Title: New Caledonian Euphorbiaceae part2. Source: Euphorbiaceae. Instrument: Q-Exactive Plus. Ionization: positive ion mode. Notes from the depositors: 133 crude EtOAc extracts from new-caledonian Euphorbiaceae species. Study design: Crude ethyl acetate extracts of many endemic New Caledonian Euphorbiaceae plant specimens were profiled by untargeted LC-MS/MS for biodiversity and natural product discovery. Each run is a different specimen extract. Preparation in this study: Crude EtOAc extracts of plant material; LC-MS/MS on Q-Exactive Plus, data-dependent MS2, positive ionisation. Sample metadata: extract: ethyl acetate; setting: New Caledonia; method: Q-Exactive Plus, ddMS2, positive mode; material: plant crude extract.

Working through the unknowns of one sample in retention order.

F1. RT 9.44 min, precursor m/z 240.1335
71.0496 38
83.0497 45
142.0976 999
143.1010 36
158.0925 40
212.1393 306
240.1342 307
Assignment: Small ions: 142.0976 C6H12N3O+.

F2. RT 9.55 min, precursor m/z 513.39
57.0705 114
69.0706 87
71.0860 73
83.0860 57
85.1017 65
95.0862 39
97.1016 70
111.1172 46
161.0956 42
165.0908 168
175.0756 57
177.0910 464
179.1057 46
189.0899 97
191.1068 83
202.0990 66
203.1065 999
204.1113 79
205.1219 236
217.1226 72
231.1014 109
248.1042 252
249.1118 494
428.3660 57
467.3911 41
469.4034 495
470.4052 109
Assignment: Small ions: 97.1016 C7H13+, 85.1017 C6H13+, 83.0860 C6H11+, 71.0860 C5H11+, 57.0705 C4H9+.

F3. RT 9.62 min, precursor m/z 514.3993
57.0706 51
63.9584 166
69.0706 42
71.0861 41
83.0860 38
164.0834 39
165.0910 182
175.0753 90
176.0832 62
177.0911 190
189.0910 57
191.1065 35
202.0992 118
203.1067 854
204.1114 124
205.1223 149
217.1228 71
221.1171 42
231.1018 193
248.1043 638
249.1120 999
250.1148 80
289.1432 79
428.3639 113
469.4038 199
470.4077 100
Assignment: No confident match or formula.

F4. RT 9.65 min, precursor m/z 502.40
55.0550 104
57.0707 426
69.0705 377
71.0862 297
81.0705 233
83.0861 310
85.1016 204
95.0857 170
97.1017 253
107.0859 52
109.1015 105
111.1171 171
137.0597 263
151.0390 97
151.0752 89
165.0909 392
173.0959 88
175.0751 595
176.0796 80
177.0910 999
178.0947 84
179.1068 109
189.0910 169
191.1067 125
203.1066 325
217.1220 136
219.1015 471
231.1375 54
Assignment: Small ions: 111.1171 C8H15+, 109.1015 C8H13+, 107.0859 C8H11+, 97.1017 C7H13+, 95.0857 C7H11+, 85.1016 C6H13+, 83.0861 C6H11+, 81.0705 C6H9+, 71.0862 C5H11+, 69.0705 C5H9+.

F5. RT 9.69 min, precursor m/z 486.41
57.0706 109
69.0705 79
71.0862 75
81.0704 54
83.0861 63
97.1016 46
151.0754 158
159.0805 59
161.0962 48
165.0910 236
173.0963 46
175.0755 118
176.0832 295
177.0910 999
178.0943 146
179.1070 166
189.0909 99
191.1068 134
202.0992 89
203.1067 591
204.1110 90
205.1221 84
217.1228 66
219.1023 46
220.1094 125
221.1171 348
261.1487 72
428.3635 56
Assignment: Small ions: 83.0861 C6H11+, 81.0704 C6H9+, 71.0862 C5H11+, 69.0705 C5H9+.

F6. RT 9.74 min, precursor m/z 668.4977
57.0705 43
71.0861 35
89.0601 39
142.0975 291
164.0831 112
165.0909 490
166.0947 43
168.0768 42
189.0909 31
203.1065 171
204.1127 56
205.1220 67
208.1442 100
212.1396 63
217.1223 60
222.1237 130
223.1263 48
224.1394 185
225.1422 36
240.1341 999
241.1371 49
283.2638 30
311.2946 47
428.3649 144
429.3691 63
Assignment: Small ions: 142.0975 C6H12N3O+.

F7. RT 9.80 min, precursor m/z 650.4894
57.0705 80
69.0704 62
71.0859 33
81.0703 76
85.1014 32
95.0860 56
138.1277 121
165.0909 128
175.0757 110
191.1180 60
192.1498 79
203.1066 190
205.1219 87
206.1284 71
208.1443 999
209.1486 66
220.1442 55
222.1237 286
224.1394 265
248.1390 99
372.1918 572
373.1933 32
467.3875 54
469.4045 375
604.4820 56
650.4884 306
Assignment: Small ions: 138.1277 C9H16N+, 95.0860 C7H11+, 81.0703 C6H9+, 69.0704 C5H9+, 57.0705 C4H9+.

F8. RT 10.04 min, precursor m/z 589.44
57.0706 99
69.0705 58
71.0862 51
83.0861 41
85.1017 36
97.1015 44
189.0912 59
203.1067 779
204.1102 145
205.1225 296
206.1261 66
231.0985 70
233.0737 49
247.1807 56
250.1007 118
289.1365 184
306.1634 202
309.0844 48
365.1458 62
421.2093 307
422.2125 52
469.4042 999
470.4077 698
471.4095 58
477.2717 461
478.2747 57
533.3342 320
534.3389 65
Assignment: Small ions: 71.0862 C5H11+, 69.0705 C5H9+.

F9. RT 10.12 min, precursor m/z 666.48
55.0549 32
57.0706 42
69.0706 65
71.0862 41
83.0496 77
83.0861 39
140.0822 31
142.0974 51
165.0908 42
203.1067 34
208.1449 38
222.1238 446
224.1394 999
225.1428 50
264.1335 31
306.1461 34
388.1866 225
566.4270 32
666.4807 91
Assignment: Small ions: 142.0974 C6H12N3O+, 83.0496 C5H7O+.

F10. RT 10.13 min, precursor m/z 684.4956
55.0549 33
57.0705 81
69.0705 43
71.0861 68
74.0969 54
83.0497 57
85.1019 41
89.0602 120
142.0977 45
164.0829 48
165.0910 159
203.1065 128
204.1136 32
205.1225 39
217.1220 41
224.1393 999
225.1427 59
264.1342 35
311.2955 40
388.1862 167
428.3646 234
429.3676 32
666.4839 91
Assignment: Small ions: 89.0602 C4H9O2+, 83.0497 C5H7O+, 74.0969 C4H12N+, 71.0861 C5H11+, 57.0705 C4H9+.

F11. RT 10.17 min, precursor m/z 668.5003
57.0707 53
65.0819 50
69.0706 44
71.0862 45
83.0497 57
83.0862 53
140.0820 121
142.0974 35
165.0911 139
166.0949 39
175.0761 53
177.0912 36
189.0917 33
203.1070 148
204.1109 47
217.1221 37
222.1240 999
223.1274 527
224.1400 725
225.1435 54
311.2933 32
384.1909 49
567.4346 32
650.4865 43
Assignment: Small ions: 140.0820 C6H10N3O+, 83.0862 C6H11+, 83.0497 C5H7O+.

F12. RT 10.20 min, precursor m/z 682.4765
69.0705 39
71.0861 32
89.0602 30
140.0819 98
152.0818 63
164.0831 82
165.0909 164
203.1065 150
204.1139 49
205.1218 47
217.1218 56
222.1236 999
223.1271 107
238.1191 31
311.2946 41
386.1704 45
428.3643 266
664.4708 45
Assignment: Small ions: 152.0818 C7H10N3O+, 140.0819 C6H10N3O+.

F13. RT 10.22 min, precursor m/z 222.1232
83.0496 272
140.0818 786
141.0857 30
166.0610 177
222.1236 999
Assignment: Small ions: 166.0610 C7H8N3O2+, 140.0818 C6H10N3O+, 83.0496 C5H7O+.

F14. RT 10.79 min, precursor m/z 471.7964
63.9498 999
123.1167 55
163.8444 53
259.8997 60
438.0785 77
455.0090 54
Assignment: Reads as inorganic or metal-containing ion. (p = 0.65)
